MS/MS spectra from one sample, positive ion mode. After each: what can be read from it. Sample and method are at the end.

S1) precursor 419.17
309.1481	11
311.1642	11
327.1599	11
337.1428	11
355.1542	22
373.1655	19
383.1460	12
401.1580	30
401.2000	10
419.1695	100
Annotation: No formula scored well. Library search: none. Retention 5.5 min.

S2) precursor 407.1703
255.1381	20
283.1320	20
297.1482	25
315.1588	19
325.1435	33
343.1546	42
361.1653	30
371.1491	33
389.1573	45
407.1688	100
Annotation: No formula scored well. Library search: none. Retention 5.5 min.

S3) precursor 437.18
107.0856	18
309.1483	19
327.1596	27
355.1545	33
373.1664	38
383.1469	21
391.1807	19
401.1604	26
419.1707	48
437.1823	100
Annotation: Fragments with one fitting formula: 107.0856 C8H11+. No formula scored well. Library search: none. Retention 5.5 min.

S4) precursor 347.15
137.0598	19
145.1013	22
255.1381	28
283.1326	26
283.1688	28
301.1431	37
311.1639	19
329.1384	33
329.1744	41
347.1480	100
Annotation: No formula scored well. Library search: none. Retention 5.6 min.

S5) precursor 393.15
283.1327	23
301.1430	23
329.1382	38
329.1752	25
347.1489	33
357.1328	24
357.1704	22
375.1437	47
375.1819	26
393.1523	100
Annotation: Probably not a sample metabolite as such: calcium adduct ion, CaC15H31NO6S+. Retention 5.6 min.

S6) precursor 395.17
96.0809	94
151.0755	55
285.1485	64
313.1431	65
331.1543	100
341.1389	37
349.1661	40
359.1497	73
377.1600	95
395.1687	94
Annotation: Fragments with one fitting formula: 151.0755 C9H11O2+, 96.0809 C6H10N+. No formula scored well. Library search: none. Retention 5.6 min.

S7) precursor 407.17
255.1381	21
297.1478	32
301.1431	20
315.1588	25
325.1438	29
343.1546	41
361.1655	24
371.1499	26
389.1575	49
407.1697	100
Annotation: No formula scored well. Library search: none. Retention 5.6 min.

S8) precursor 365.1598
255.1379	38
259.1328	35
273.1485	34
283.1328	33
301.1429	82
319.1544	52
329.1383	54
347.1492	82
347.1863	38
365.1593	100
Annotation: No formula scored well. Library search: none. Retention 5.7 min.

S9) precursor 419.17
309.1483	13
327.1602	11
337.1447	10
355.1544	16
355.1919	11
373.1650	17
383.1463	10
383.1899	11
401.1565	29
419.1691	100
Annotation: No formula scored well. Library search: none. Retention 5.7 min.

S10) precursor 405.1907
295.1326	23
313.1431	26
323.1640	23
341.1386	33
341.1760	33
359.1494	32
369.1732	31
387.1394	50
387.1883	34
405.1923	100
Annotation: No formula scored well. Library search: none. Retention 5.7 min.

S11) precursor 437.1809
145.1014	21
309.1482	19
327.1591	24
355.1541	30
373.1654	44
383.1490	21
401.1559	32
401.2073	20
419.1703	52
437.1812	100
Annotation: No formula scored well. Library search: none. Retention 5.7 min.

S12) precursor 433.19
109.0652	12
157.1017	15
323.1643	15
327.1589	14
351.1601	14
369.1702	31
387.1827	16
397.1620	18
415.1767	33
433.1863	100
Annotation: Fragments with one fitting formula: 109.0652 C7H9O+. No formula scored well. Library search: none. Retention 5.8 min.

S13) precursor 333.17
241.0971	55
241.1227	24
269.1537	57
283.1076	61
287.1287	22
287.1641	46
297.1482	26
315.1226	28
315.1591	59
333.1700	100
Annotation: No formula scored well. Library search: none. Retention 5.8 min.

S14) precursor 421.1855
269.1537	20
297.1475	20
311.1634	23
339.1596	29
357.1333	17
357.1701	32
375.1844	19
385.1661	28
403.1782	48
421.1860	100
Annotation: No formula scored well. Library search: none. Retention 5.8 min.

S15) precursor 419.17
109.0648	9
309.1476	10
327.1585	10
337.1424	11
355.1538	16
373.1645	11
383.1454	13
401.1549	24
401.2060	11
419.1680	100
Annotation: Fragments with one fitting formula: 109.0648 C7H9O+. No formula scored well. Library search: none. Retention 5.8 min.

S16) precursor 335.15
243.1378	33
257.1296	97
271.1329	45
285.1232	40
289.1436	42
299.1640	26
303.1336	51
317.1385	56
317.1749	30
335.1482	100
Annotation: No formula scored well. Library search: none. Retention 5.8 min.

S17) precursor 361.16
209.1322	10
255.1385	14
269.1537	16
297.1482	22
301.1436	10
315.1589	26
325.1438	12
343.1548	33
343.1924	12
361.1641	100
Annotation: No formula scored well. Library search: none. Retention 5.9 min.

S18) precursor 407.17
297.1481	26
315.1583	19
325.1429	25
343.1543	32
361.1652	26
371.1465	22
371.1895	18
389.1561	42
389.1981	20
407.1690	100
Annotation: No formula scored well. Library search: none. Retention 5.9 min.

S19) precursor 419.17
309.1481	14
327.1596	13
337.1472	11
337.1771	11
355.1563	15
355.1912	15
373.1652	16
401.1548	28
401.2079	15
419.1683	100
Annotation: No formula scored well. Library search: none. Retention 5.9 min.

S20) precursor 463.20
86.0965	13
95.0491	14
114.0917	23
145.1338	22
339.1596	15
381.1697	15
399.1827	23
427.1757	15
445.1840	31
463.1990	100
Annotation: Fragments with one fitting formula: 145.1338 C7H17N2O+, 114.0917 C6H12NO+, 95.0491 C6H7O+, 86.0965 C5H12N+. No formula scored well. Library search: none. Retention 5.9 min.

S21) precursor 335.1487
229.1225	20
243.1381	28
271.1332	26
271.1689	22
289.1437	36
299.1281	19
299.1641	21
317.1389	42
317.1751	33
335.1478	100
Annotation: No formula scored well. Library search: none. Retention 6.0 min.

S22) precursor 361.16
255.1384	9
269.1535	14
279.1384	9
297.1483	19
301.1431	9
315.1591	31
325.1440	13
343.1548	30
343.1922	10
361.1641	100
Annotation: No formula scored well. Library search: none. Retention 6.0 min.

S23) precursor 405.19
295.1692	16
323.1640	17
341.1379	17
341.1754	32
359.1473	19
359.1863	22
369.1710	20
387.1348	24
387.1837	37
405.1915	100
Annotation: No formula scored well. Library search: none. Retention 6.0 min.

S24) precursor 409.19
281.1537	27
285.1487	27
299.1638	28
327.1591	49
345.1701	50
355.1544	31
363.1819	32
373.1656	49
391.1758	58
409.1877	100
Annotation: Probably not a sample metabolite as such: calcium adduct ion, CaC17H36NO5Cl+. Retention 6.0 min.

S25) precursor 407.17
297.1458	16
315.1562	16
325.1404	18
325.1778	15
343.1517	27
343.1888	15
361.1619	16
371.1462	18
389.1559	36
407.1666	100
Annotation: No formula scored well. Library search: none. Retention 6.0 min.

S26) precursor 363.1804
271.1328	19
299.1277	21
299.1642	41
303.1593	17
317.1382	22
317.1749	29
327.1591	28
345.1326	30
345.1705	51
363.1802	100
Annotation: No formula scored well. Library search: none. Retention 6.0 min.

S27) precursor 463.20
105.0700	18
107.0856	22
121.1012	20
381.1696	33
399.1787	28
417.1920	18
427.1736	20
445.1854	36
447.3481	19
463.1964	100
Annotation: Fragments with one fitting formula: 121.1012 C9H13+, 107.0856 C8H11+, 105.0700 C8H9+. No formula scored well. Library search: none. Retention 6.0 min.

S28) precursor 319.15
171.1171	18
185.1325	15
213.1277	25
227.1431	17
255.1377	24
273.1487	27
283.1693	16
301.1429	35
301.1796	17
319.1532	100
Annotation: No formula scored well. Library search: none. Retention 6.1 min.

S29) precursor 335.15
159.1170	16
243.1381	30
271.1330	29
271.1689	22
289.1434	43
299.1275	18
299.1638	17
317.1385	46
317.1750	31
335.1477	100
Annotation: No formula scored well. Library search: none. Retention 6.1 min.

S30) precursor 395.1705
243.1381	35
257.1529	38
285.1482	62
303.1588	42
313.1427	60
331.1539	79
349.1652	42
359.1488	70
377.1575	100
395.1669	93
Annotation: No formula scored well. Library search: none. Retention 6.1 min.

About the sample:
Source given for the study: environmental samples
Mass spectrometer: Q Exactive
Preparation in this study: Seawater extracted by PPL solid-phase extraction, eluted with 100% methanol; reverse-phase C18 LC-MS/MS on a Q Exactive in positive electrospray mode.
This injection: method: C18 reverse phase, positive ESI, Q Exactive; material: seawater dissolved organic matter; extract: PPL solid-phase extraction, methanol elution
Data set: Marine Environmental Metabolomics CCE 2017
